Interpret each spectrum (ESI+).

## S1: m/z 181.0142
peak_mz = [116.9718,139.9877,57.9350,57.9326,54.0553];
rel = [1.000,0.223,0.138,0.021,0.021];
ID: Reads as inorganic or metal-containing ion. Elutes at 8.3 min.

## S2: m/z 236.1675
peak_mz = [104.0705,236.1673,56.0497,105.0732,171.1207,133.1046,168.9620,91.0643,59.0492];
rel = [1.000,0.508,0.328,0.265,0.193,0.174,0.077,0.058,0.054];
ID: Tentative formulas, best first: C11H26NO2S+, score 0.75. If right, neutral C11H25NO2S, [M+H]+. If C11H26NO2S+: peaks explained: 171.1207 C10H19S+, 133.1046 C7H17S+, 104.0705 C4H10NO2+, 59.0492 C3H7O+, 56.0497 C3H6N+. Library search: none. Elutes at 8.3 min.

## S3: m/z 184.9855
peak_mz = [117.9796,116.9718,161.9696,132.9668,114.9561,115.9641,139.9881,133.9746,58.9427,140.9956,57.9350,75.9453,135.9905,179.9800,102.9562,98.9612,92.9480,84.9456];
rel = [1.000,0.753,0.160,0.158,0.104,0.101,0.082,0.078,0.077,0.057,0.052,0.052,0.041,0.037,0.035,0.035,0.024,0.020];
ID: Reads as inorganic or metal-containing ion. Elutes at 8.3 min.

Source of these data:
Species: Mus musculus
Mass spectrometer: Q Exactive
Genotype: wild type
Material: blood serum
Extract: 70% methanol
Dataset: BAAT knockout mouse metabolome
MassIVE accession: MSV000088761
